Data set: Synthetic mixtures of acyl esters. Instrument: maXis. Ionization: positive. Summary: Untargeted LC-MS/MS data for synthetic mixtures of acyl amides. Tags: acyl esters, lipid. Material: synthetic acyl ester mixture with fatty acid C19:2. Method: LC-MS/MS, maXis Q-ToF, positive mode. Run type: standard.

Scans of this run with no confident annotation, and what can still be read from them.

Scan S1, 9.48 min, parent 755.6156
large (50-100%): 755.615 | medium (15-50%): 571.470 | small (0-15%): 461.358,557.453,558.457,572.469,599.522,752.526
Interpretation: Ion formula probably C48H83O6+.
Fragment ions: 557.453: C36H61O4+; 571.470: C37H63O4+; 599.522: C36H71O6+; 755.615: C48H83O6+ precursor

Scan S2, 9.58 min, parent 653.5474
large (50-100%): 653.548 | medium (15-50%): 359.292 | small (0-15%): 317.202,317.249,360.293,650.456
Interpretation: C41H74NaO4+; most likely C41H74O4 as [M+Na]+. No structure assigned. This ion alone may not settle the call. Confidence 0.74.
Fragment ions: 359.292: C24H39O2+; 653.548: C41H74NaO4+ precursor

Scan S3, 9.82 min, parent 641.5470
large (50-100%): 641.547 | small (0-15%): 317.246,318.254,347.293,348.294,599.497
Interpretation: C40H74NaO4+; most likely C40H74O4 as [M+Na]+. No structure assigned. This ion alone may not settle the call. Confidence 0.73.
Fragment ions: 317.246: C21H33O2+; 318.254: C21H34O2+•; 347.293: C23H39O2+; 599.497: C37H68NaO4+ loss of C3H6; 641.547: C40H74NaO4+ precursor

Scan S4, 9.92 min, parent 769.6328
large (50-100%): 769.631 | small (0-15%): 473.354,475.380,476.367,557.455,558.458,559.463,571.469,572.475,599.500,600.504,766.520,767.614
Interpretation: Ion formula probably C49H85O6+.
Fragment ions: 557.455: C36H61O4+; 571.469: C37H63O4+; 572.475: C37H64O4+•; 599.500: C39H67O4+; 769.631: C49H85O6+ precursor

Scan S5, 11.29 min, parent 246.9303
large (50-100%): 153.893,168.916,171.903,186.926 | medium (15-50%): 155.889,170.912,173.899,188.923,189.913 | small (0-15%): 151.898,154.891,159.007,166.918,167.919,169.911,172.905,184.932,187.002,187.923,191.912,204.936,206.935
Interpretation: Reads as inorganic or metal-containing ion. Confidence 0.80.

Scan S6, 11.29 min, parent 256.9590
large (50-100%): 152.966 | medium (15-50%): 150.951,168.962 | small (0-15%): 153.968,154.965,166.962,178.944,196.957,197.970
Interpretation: Reads as inorganic or metal-containing ion. Confidence 0.80.

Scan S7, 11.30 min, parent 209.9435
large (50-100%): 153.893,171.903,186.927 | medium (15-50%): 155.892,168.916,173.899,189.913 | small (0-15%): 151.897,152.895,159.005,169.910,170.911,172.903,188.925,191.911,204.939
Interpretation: Reads as inorganic or metal-containing ion. Confidence 0.80.

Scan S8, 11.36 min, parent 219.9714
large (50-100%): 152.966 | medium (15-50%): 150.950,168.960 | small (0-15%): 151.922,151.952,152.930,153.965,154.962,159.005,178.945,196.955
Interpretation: Reads as inorganic or metal-containing ion. Confidence 0.80.

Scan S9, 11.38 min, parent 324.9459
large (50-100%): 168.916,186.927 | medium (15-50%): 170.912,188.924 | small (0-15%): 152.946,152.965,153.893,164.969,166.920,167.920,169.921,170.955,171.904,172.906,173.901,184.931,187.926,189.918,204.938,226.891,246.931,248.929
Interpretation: Reads as inorganic or metal-containing ion. Confidence 0.80.

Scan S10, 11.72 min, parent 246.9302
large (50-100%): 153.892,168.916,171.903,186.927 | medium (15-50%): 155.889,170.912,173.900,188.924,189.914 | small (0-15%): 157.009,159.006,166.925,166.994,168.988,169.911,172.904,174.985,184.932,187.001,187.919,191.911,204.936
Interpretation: Reads as inorganic or metal-containing ion. Confidence 0.80.

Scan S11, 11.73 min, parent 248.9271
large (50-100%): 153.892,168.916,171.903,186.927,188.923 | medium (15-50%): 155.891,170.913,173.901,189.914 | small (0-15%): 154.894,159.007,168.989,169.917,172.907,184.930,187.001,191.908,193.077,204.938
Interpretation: Reads as inorganic or metal-containing ion. Confidence 0.80.

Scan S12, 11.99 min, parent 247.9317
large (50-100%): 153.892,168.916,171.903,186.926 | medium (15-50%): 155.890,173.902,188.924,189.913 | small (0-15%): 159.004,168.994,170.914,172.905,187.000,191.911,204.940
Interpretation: Reads as inorganic or metal-containing ion. Confidence 0.80.
